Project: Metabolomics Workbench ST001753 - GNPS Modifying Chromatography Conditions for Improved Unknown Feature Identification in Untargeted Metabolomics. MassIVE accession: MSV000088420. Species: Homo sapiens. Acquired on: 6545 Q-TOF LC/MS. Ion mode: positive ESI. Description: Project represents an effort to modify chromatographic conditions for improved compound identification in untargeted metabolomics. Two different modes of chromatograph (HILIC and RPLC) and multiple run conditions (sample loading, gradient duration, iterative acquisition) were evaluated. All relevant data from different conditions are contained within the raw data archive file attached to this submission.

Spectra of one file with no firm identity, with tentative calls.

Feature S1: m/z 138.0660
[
* pk 42.0343 100 [C2H4N+ (loss of C4H4N2O)]
* pk 54.0345 6 [C3H4N+ (loss of C3H4N2O)]
* pk 55.9347 33
* pk 56.0493 16 [C3H6N+ (loss of C3H2N2O)]
* pk 68.0369 8
* pk 69.0450 26 [C3H5N2+ (loss of C3H3NO)]
* pk 72.9369 5
* pk 81.0442 4 [C4H5N2+ (loss of C2H3NO)]
* pk 81.9376 86
* pk 82.0524 5
* pk 83.0599 31 [C4H7N2+ (loss of C2HNO)]
* pk 109.0379 5
* pk 110.0712 21 [C5H8N3+ (loss of CO)]
* pk 123.0434 24 [C5H5N3O+•]
* pk 138.0655 11 [C6H8N3O+ (precursor)]
]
C6H8N3O+; most likely C6H7N3O as [M+H]+. No structure assigned. (p = 0.82)

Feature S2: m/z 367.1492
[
* pk 131.0356 13 [C8H5NO+•]
* pk 132.0804 10 [C9H10N+]
* pk 146.0596 24 [C9H8NO+]
* pk 183.0907 11 [C12H11N2+]
* pk 188.0698 85 [C11H10NO2+]
* pk 202.0846 22 [C12H12NO2+]
* pk 218.0637 33
* pk 229.0960 100 [C13H13N2O2+]
* pk 230.0916 16
* pk 247.1047 18
* pk 258.1121 33 [C15H16NO3+]
* pk 271.1085 10 [C15H15N2O3+ (loss of C2H8O4)]
* pk 276.1211 37 [C15H18NO4+ (loss of C2H5NO3)]
* pk 296.0912 10 [C17H14NO4+ (loss of H9NO3)]
* pk 314.1018 11 [C17H16NO5+ (loss of 2 H2O + NH3)]
* pk 331.1283 23 [C17H19N2O5+ (loss of 2 H2O)]
* pk 332.1118 84 [C17H18NO6+ (loss of H2O + NH3)]
* pk 349.1393 32 [C17H21N2O6+ (loss of H2O)]
]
Likely 1-beta-D-Glucopyranosyl-L-tryptophan, NC(Cc1cn(C2OC(CO)C(O)C(O)C2O)c2ccccc12)C(=O)O or a close isomer (C17H22N2O7, [M+H]+). (p = 0.83).
Structure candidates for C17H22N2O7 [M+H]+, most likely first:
0.30 Tryptophan 2-C-mannoside, NC(Cc1c(C2OC(CO)C(O)C(O)C2O)[nH]c2ccccc12)C(=O)O
0.22 1-beta-D-Glucopyranosyl-L-tryptophan, NC(Cc1cn(C2OC(CO)C(O)C(O)C2O)c2ccccc12)C(=O)O
0.03 O=C(O)C1Cc2c([nH]c3ccccc23)C(C(O)C(O)C(O)C(O)CO)N1
0.45 none of these

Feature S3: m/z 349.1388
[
* pk 85.0270 10
* pk 130.0645 43 [C9H8N+]
* pk 131.0356 13 [C8H5NO+•]
* pk 144.0796 15 [C10H10N+]
* pk 146.0582 19
* pk 156.0797 30 [C11H10N+]
* pk 168.0793 13
* pk 183.0916 14 [C12H11N2+]
* pk 188.0696 100 [C11H10NO2+]
* pk 202.0806 17
* pk 210.0886 10
* pk 218.0636 16
* pk 220.0782 11
* pk 229.0964 31 [C13H13N2O2+]
* pk 230.0814 22 [C13H12NO3+]
* pk 258.1103 27 [C15H16NO3+ (loss of C2H5NO3)]
* pk 276.1219 17 [C15H18NO4+ (loss of C2H3NO2)]
* pk 332.1116 69 [C17H18NO6+ (loss of NH3)]
]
C17H21N2O6+; most likely C17H20N2O6 as [M+H]+. No structure assigned. (p = 0.82)

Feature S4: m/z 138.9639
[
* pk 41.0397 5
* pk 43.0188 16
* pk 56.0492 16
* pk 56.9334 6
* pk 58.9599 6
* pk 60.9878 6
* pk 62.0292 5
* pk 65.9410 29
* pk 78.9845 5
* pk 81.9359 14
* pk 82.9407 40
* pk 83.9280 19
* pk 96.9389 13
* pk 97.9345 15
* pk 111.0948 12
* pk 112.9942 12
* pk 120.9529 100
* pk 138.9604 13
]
Precursor loses H2O to 120.9529. No formula scored well. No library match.

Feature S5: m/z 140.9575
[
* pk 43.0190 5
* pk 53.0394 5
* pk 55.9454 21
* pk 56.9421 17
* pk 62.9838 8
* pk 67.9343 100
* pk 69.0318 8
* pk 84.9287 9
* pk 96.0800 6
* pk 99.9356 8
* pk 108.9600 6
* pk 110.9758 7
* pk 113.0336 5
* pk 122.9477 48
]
Reads as inorganic or metal-containing ion. (p = 0.80)

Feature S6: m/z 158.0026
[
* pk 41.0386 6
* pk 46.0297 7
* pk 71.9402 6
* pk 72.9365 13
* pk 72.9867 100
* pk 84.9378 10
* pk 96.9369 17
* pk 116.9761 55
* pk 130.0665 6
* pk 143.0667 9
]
Reads as inorganic or metal-containing ion. (p = 0.80)

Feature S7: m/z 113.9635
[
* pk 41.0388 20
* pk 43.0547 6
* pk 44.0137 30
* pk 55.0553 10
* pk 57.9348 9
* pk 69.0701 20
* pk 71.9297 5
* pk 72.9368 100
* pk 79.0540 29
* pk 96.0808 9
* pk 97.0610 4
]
No formula scored well. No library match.

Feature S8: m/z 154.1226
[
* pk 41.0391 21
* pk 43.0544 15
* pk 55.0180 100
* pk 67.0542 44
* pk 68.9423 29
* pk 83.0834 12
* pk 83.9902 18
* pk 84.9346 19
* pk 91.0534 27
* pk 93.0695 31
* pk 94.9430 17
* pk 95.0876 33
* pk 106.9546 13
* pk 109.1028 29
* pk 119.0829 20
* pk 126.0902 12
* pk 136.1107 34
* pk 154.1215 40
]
Precursor loses H2O to 136.1107, C2H4 to 126.0902. Small ions: 93.0695 C7H9+, 67.0542 C5H7+, 55.0180 C3H3O+, 43.0544 C3H7+, 41.0391 C3H5+. No formula scored well. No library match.

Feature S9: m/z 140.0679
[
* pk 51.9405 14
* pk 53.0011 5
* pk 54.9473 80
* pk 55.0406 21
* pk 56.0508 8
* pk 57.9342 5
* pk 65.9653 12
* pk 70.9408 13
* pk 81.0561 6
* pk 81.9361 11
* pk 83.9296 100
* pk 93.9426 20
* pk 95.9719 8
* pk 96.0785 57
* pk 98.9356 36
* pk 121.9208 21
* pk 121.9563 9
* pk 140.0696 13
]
Ion formula probably C5H11NNaO2+. This spectrum alone may not be enough to confirm it. Much of the strong signal is not assigned to this ion.

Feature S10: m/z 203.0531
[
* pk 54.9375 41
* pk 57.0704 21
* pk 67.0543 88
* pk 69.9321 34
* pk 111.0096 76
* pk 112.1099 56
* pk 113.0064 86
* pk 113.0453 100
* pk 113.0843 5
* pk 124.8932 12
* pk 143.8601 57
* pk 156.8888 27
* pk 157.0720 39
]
Small ions: 67.0543 C5H7+. No formula scored well. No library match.

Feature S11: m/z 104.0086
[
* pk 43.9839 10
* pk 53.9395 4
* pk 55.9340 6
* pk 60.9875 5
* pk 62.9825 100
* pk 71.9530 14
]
Reads as inorganic or metal-containing ion. (p = 0.80)

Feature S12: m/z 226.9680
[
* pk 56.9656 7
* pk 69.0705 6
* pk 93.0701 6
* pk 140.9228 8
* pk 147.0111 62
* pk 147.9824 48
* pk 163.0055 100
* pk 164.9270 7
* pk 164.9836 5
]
Precursor loses SO3 to 147.0111. Tentative formulas, best first: C5H7O6S2+ 0.25. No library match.

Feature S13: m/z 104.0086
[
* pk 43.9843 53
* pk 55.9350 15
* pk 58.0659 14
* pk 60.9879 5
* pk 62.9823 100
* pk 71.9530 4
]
Reads as inorganic or metal-containing ion. (p = 0.80)

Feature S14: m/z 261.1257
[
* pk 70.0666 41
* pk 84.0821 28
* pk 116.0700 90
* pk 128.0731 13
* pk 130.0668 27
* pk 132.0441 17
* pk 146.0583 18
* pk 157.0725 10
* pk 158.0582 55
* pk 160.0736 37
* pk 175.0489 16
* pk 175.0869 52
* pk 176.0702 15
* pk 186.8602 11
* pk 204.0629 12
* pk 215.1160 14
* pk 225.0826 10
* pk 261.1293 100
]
Small ions: 116.0700 C5H10NO2+. No formula scored well. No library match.

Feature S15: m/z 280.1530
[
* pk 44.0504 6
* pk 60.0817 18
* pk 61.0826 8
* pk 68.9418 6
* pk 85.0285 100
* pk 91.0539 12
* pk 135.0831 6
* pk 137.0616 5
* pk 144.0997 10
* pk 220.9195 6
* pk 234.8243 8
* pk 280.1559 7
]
Small ions: 91.0539 C7H7+, 85.0285 C4H5O2+, 44.0504 C2H6N+. Commonly read as 85.0285 (the acylcarnitine marker), though other structures fit. Tentative formulas, best first: C15H22NO4+ 0.23. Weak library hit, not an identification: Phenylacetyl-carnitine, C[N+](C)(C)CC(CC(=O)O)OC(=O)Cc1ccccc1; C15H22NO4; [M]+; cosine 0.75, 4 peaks.

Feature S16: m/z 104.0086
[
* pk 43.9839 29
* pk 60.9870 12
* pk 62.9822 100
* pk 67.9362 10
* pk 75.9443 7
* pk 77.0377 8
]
Reads as inorganic or metal-containing ion. (p = 0.80)

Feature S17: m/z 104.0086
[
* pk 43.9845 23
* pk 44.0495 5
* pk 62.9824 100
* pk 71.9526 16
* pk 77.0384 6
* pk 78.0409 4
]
Reads as inorganic or metal-containing ion. (p = 0.80)

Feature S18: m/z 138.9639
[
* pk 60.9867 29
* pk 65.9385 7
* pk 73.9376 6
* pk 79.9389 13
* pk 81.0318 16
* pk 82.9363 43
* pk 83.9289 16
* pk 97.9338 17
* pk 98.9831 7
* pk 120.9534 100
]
Reads as inorganic or metal-containing ion. (p = 0.80)

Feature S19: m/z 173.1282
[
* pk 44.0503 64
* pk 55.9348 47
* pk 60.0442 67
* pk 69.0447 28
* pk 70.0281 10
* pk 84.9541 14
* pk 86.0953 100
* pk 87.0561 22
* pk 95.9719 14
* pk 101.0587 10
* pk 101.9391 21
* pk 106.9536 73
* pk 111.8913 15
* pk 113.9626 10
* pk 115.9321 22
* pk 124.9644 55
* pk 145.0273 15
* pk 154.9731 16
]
C8H17N2O2+; most likely C8H16N2O2 as [M+H]+. No structure assigned. Much of the strong signal is not assigned to this ion.

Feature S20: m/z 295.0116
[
* pk 71.0497 12
* pk 81.0722 11
* pk 95.0852 11
* pk 104.0605 7
* pk 120.0828 11
* pk 122.0748 6
* pk 129.0199 9
* pk 138.9576 6
* pk 149.1317 7
* pk 198.8607 9
* pk 230.9604 6
* pk 233.8363 5
* pk 234.9898 9
* pk 249.0070 96 [C11H6ClN2O3+ (loss of CH2O2)]
* pk 250.9862 6
* pk 251.0218 100 [C11H8ClN2O3+ (loss of CO2)]
* pk 256.8353 9
]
Ion formula probably C12H8ClN2O5+. (p = 0.59)

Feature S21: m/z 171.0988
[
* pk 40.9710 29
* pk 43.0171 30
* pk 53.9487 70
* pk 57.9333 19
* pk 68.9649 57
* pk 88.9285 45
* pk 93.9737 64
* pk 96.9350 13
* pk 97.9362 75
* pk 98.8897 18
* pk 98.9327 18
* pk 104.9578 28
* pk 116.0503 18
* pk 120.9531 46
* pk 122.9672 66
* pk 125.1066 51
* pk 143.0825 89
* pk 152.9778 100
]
Small ions: 125.1066 C7H13N2+. No formula scored well. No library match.

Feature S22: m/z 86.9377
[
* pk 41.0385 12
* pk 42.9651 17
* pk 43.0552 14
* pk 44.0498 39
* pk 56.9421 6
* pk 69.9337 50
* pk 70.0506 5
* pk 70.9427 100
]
No formula scored well. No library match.

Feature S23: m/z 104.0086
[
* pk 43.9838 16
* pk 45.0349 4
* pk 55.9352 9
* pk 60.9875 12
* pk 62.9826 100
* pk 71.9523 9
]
Reads as inorganic or metal-containing ion. (p = 0.80)

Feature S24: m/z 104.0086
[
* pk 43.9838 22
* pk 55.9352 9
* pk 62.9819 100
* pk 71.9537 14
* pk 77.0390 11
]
Reads as inorganic or metal-containing ion. (p = 0.80)

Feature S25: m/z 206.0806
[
* pk 51.9403 5
* pk 57.0322 5
* pk 71.0484 10 [C4H7O+]
* pk 94.0714 7
* pk 109.0759 7
* pk 118.0644 67 [C8H8N+ (*c1c[nH]c2ccccc12)]
* pk 130.0642 100 [C9H8N+ indolylmethyl (quinolinium)]
* pk 132.0795 24 [C9H10N+ (*Cc1c[nH]c2ccccc12)]
* pk 132.9015 13
* pk 132.9716 12
* pk 146.0586 6
* pk 160.0752 23 [C10H10NO+ (loss of CH2O2)]
* pk 170.0601 8 [C11H8NO+ (loss of 2 H2O)]
* pk 177.9013 7
* pk 188.0664 17
]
[M+H]+ of C11H11NO3, probably Indolelactic acid, O=C(O)C(O)Cc1c[nH]c2ccccc12. Likely class: Indoles and derivatives. (p = 0.85).
Structure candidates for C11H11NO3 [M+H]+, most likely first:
0.85 Indolelactic acid, O=C(O)C(O)Cc1c[nH]c2ccccc12
0.15 none of these
